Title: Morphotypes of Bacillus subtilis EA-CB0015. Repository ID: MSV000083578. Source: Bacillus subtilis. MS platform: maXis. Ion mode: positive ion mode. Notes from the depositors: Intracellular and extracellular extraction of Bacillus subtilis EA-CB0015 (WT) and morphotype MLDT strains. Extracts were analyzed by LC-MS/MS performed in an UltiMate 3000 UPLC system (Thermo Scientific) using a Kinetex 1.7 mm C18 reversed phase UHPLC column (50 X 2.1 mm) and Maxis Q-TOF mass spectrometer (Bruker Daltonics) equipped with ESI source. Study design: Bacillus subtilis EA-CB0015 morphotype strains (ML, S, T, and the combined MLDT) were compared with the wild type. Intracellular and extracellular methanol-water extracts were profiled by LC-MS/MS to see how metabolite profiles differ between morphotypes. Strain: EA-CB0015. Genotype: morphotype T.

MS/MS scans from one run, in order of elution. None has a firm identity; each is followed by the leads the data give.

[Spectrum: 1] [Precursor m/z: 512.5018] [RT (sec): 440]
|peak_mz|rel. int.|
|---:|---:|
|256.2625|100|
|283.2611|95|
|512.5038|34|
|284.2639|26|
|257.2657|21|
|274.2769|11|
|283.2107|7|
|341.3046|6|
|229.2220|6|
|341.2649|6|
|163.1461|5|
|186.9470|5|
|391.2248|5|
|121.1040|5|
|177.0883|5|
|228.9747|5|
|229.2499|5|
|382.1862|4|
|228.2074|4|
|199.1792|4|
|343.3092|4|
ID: Ion formula C32H66NO3+; adduct and structure open. A better scan would help confirm this.

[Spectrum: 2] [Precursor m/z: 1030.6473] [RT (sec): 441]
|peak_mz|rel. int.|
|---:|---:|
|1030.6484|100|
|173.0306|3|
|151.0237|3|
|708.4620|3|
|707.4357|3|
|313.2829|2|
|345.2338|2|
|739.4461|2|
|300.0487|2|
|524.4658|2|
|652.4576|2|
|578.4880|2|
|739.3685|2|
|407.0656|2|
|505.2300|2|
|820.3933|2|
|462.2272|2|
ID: [M+Na]+ of C51H89N7O13; probably Surfactin A, CC(C)CCCCCCCC1CC(=O)NC(CCC(=O)O)C(=O)NC(CC(C)C)C(=O)NC(CC(C)C)C(=O)NC(C(C)C)C(=O)NC(CC(=O)O)C(=O)NC(CC(C)C)C(=O)NC(CC(C)C)C(=O)O1 or a near isomer. A better scan would help confirm this. (p = 0.76).
Fragment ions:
  739.3685: C39H56NaO12+
  1030.6484: C51H89N7NaO13+ (precursor)
Structure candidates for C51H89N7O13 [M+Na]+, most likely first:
  0.31 Surfactin A, CC(C)CCCCCCCC1CC(=O)NC(CCC(=O)O)C(=O)NC(CC(C)C)C(=O)NC(CC(C)C)C(=O)NC(C(C)C)C(=O)NC(CC(=O)O)C(=O)NC(CC(C)C)C(=O)NC(CC(C)C)C(=O)O1
  0.07 CCC(C)CCCCCCC1CC(=O)NC(CCC(=O)O)C(=O)NC(CC(C)C)C(=O)NC(CC(C)C)C(=O)NC(C(C)C)C(=O)NC(CC(=O)O)C(=O)NC(CC(C)C)C(=O)NC(CC(C)C)C(=O)O1
  0.03 Gageostatin C, CCC(C)CC(C)CCCC=CC(=O)NC(CCC(=O)O)C(=O)NC(CC(C)C)C(=O)NC(CC(C)C)C(=O)NC(C(=O)NC(CC(=O)O)C(=O)NC(CC(C)C)C(=O)NC(CC(C)C)C(=O)O)C(C)C
  0.59 other

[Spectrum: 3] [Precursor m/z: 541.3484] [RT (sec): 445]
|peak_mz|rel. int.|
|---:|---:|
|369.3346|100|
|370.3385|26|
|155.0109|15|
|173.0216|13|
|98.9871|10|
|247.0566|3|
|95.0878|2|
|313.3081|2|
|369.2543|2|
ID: Tentatively the lipid LPG 20:0 (C26H53O9P, [M+H]+). (p = 0.65).
Fragment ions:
  155.0109: C3H8O5P+
  173.0216: C3H10O6P+
  369.3346: C23H45O3+

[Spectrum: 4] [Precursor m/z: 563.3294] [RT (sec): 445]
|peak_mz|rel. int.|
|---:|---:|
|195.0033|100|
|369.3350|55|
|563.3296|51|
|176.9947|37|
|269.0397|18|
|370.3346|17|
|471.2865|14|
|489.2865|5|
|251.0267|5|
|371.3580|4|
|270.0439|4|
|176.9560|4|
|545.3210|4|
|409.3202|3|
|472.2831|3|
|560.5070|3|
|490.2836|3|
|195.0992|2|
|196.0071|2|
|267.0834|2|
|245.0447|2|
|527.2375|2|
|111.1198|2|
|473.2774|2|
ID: Tentatively the lipid LPG 20:0 (C26H53O9P, [M+Na]+). (p = 0.53).
Fragment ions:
  195.0033: C3H9NaO6P+
  369.3350: C23H45O3+
  563.3296: C26H53NaO9P+ (precursor)

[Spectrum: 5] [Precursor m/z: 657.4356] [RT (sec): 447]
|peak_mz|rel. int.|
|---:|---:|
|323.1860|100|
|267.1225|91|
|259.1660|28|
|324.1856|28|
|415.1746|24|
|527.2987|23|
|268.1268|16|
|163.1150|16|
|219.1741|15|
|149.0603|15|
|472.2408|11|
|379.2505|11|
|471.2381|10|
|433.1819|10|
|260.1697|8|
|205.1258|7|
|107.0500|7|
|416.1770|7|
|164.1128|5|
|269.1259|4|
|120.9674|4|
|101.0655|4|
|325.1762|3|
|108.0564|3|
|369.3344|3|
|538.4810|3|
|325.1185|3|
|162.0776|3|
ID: Tentatively CC(C)(C)c1cc(CCC(=O)OCC(CO)(CO)COC(=O)CCc2cc(C(C)(C)C)c(O)c(C(C)(C)C)c2)cc(C(C)(C)C)c1O (C39H60O8, [M+H]+). Likely class: Benzene and substituted derivatives. (p = 0.63).
Fragment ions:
  107.0500: C7H7O+
  149.0603: C9H9O2+
  219.1741: C15H23O+
  267.1225: C14H19O5+
  323.1860: C18H27O5+
  379.2505: C22H35O5+
  415.1746: C23H27O7+
  471.2381: C27H35O7+
  527.2987: C31H43O7+
Structure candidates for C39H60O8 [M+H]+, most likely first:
  0.63 CC(C)(C)c1cc(CCC(=O)OCC(CO)(CO)COC(=O)CCc2cc(C(C)(C)C)c(O)c(C(C)(C)C)c2)cc(C(C)(C)C)c1O
  0.07 CC(C)(C)c1cc(CCC(=O)OCC(C)(COC(=O)CCc2cc(C(C)(C)C)c(O)c(C(C)(C)C)c2)C(O)O)cc(C(C)(C)C)c1O
  0.30 other

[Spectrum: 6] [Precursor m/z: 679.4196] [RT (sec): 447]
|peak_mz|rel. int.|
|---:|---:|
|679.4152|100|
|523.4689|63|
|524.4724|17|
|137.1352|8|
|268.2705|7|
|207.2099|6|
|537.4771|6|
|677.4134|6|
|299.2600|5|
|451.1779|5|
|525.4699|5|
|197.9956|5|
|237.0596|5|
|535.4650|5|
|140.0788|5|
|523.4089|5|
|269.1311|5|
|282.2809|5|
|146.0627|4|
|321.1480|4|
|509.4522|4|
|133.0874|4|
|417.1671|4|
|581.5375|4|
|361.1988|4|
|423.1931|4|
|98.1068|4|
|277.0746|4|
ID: Tentative composition C39H60NaO8+. This ion alone may not settle the call.

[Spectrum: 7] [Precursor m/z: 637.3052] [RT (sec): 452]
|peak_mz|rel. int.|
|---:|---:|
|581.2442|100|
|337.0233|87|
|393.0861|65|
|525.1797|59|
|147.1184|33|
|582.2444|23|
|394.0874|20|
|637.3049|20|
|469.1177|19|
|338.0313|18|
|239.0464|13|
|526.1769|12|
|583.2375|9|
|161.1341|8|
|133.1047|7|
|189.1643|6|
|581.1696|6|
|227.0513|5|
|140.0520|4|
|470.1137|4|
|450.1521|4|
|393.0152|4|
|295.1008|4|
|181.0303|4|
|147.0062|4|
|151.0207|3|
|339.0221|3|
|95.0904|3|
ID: Tentative composition C33H51O8P2+. (p = 0.58).
Fragment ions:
  147.1184: C11H15+
  161.1341: C12H17+
  189.1643: C14H21+
  393.0861: C15H23O8P2+
  469.1177: C21H27O8P2+
  525.1797: C25H35O8P2+
  581.2442: C29H43O8P2+ (C4H8 lost)
  637.3049: C33H51O8P2+ (precursor)
Structure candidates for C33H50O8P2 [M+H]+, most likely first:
  0.47 CC(C)(C)c1ccc(OP2(=O)OCC3(CO2)COP(=O)(Oc2ccc(C(C)(C)C)cc2C(C)(C)C)OC3)c(C(C)(C)C)c1
  0.53 other

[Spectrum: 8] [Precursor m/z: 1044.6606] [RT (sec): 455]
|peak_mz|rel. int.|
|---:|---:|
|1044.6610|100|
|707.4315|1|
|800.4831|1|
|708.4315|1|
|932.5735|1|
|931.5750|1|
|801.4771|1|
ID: [M+Na]+ of C52H91N7O13; probably Surfactin B, CC(C)CCCCCCCCC1CC(=O)NC(CCC(=O)O)C(=O)NC(CC(C)C)C(=O)NC(CC(C)C)C(=O)NC(C(C)C)C(=O)NC(CC(=O)O)C(=O)NC(CC(C)C)C(=O)NC(CC(C)C)C(=O)O1 or a near isomer. A better scan would help confirm this. (p = 0.77).
Structure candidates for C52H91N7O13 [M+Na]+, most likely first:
  0.42 Surfactin B, CC(C)CCCCCCCCC1CC(=O)NC(CCC(=O)O)C(=O)NC(CC(C)C)C(=O)NC(CC(C)C)C(=O)NC(C(C)C)C(=O)NC(CC(=O)O)C(=O)NC(CC(C)C)C(=O)NC(CC(C)C)C(=O)O1
  0.04 Surfactin, CCCCCCCCCCCC1CC(=O)NC(CCC(=O)O)C(=O)NC(CC(C)C)C(=O)NC(CC(C)C)C(=O)NC(C(C)C)C(=O)NC(CC(=O)O)C(=O)NC(CC(C)C)C(=O)NC(CC(C)C)C(=O)O1
  0.54 other

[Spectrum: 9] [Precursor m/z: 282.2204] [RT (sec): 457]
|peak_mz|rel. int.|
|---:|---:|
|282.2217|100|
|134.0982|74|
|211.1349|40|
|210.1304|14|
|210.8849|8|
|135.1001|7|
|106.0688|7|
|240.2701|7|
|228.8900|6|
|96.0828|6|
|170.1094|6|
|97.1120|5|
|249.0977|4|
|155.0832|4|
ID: C20H28N+; most likely C20H27N as [M+H]+. No structure assigned. Likely class: Benzene and substituted derivatives. A better scan would help confirm this. (p = 0.92).
Fragment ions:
  134.0982: C9H12N+
  282.2217: C20H28N+ (precursor)
Structure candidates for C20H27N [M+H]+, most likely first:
  0.29 N-phenyl-4-(2,4,4-trimethylpentan-2-yl)aniline, CC(C)(C)CC(C)(C)c1ccc(Nc2ccccc2)cc1
  0.03 DBDPA, CC(C)(C)c1ccc(Nc2ccc(C(C)(C)C)cc2)cc1
  0.68 other

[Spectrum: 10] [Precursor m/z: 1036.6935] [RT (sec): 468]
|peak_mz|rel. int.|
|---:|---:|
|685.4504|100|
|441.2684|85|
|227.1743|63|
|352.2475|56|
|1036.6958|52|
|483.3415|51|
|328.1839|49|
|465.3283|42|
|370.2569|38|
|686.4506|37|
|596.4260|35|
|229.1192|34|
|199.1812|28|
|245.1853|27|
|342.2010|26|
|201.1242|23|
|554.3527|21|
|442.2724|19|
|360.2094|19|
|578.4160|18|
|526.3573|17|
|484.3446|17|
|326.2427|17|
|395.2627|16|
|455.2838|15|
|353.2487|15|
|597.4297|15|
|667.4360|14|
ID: C53H94N7O13+; most likely C53H93N7O13 as [M+H]+. No structure assigned. (p = 0.99).
Fragment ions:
  199.1812: C11H23N2O+
  201.1242: C9H17N2O3+
  1036.6958: C53H94N7O13+ (precursor)
Structure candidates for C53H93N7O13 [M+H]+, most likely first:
  0.11 Surfactin C, CC(C)CCCCCCCCCC1CC(O)=NC(CCC(=O)O)C(O)=NC(CC(C)C)C(O)=NC(CC(C)C)C(O)=NC(C(C)C)C(O)=NC(CC(=O)O)C(O)=NC(CC(C)C)C(O)=NC(CC(C)C)C(=O)O1
  0.11 CCCCCCCCCCCCC1CC(=O)NC(CCC(=O)O)C(=O)NC(CC(C)C)C(=O)NC(CC(C)C)C(=O)NC(C(C)C)C(=O)NC(CC(=O)O)C(=O)NC(CC(C)C)C(=O)NC(CC(C)C)C(=O)O1
  0.06 CCC(C)CCCCCCCCC1CC(O)=NC(CCC(=O)O)C(O)=NC(CC(C)C)C(O)=NC(CC(C)C)C(O)=NC(C(C)C)C(O)=NC(CC(=O)O)C(O)=NC(CC(C)C)C(O)=NC(CC(C)C)C(=O)O1
  0.04 CC(C)CCCCCCCCCCC1OC(=O)C(CC(C)C)NC(=O)C(CC(C)C)NC(=O)C(CC(=O)O)NC(=O)C(C(C)C)NC(=O)C(CC(C)C)NC(=O)C(CC(C)C)NC(=O)C(CCC(=O)O)NC1=O
  0.68 other

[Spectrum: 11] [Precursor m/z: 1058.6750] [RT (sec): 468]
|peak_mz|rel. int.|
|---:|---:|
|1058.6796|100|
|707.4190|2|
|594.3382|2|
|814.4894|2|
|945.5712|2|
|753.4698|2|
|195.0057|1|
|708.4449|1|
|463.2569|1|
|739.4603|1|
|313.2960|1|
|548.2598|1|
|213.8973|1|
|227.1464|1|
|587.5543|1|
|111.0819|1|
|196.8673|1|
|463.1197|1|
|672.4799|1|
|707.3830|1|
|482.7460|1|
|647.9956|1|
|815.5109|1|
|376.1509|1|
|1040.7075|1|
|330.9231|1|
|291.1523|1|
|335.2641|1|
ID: [M+Na]+ of C53H93N7O13; probably Surfactin C, CC(C)CCCCCCCCCC1CC(O)=NC(CCC(=O)O)C(O)=NC(CC(C)C)C(O)=NC(CC(C)C)C(O)=NC(C(C)C)C(O)=NC(CC(=O)O)C(O)=NC(CC(C)C)C(O)=NC(CC(C)C)C(=O)O1 or a near isomer. Likely class: Peptidomimetics. A better scan would help confirm this. (p = 0.72).
Fragment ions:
  111.0819: C7H11O+
  313.2960: C17H37N4O+
  335.2641: C15H35N4O4+
  1058.6796: C53H93N7NaO13+ (precursor)
Structure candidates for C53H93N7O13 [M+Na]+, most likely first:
  0.72 Surfactin C, CC(C)CCCCCCCCCC1CC(O)=NC(CCC(=O)O)C(O)=NC(CC(C)C)C(O)=NC(CC(C)C)C(O)=NC(C(C)C)C(O)=NC(CC(=O)O)C(O)=NC(CC(C)C)C(O)=NC(CC(C)C)C(=O)O1
  0.03 CCC(C)CCCCCCCCC1CC(O)=NC(CCC(=O)O)C(O)=NC(CC(C)C)C(O)=NC(CC(C)C)C(O)=NC(C(C)C)C(O)=NC(CC(=O)O)C(O)=NC(CC(C)C)C(O)=NC(CC(C)C)C(=O)O1
  0.25 other

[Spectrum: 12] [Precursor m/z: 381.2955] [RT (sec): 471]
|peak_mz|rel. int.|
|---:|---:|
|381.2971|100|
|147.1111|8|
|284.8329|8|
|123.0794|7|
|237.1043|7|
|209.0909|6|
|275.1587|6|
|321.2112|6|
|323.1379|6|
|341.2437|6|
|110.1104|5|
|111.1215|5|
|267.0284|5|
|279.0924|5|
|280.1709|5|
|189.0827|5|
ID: Ion formula C21H42NaO4+; adduct and structure open. This ion alone may not settle the call.

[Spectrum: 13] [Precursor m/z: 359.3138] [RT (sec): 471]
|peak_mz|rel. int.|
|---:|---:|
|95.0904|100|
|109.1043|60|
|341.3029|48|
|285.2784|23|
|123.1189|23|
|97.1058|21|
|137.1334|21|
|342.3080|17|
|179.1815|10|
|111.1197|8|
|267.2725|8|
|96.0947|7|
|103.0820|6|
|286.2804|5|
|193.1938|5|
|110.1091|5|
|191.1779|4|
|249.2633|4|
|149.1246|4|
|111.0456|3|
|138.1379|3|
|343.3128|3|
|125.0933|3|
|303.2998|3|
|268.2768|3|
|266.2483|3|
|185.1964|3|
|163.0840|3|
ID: Ion formula C21H43O4+; adduct and structure open. A better scan would help confirm this. Some main peaks are unassigned, so the spectrum may be mixed.

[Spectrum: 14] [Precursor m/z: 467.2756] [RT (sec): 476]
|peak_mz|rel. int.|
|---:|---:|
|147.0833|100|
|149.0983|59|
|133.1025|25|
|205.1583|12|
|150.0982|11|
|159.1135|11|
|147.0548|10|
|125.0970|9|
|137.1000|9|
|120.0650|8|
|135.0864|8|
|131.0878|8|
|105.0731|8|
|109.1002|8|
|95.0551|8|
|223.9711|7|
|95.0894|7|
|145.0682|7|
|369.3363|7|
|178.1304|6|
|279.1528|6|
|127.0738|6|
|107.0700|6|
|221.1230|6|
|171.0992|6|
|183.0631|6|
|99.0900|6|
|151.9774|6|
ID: Tentative composition C29H39O5+. A better scan would help confirm this. Some main peaks are unassigned, so the spectrum may be mixed.

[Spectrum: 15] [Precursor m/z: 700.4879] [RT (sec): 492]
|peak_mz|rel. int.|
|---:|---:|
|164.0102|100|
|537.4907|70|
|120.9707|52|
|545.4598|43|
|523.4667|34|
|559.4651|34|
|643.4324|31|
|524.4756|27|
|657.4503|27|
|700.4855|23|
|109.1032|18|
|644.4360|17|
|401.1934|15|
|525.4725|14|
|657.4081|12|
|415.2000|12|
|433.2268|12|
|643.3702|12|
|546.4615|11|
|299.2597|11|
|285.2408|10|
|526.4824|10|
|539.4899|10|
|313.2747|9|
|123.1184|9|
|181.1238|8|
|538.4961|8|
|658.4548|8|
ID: Probably PE 31:0, C36H72NO8P, as [M+Na]+. (p = 0.75).
Fragment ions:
  123.1184: C9H15+
  181.1238: C11H17O2+
  285.2408: C17H33O3+
  299.2597: C18H35O3+
  313.2747: C19H37O3+
  526.4824: C32H64NO4+
  643.4324: C33H65NaO8P+ (C3H7N lost)
  657.4503: C34H67NaO8P+ (C2H5N lost)
  700.4855: C36H72NNaO8P+ (precursor)

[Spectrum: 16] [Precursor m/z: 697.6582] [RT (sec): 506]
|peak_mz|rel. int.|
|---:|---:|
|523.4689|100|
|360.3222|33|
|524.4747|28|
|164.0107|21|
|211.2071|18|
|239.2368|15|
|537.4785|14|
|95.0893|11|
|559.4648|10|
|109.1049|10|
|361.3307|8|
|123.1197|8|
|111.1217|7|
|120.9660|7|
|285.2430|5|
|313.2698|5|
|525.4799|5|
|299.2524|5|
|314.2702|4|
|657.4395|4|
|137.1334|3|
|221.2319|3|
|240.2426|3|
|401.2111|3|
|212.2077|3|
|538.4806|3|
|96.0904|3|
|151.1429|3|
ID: Ion formula C44H86N2NaO2+; adduct and structure open. A better scan would help confirm this.

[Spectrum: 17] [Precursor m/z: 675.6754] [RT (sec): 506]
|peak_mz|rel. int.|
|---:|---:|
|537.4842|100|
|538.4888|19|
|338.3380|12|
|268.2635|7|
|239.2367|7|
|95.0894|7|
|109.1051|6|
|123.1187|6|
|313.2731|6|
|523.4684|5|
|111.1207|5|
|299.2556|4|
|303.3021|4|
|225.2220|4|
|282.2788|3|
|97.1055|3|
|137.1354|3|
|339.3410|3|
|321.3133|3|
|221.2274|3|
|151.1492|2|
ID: Ion formula C44H87N2O2+; adduct and structure open. A better scan would help confirm this. Some main peaks are unassigned, so the spectrum may be mixed.

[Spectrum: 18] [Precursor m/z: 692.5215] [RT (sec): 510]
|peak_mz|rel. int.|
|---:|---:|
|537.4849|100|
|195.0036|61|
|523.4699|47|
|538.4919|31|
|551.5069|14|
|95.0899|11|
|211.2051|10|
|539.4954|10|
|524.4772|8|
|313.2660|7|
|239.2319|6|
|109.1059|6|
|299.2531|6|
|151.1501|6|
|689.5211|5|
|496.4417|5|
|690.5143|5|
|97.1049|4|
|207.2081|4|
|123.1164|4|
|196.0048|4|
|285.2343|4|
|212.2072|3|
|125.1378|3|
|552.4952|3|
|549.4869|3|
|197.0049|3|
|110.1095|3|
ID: Tentative composition C37H75NO8P+. (p = 0.54).
Fragment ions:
  211.2051: C14H27O+
  551.5069: C35H67O4+

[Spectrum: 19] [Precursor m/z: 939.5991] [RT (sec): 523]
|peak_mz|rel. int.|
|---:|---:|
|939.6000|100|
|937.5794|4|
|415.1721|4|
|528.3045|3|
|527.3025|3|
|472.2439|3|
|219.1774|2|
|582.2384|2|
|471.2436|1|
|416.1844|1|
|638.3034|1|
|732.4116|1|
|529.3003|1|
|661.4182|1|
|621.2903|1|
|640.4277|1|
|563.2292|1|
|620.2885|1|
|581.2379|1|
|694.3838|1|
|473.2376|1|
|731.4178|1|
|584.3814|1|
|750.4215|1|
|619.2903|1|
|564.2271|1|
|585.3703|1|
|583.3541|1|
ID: Tentative composition C56H84NaO10+. This ion alone may not settle the call. (p = 0.78).
Fragment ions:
  583.3541: C31H51O10+
  939.6000: C56H84NaO10+ (precursor)
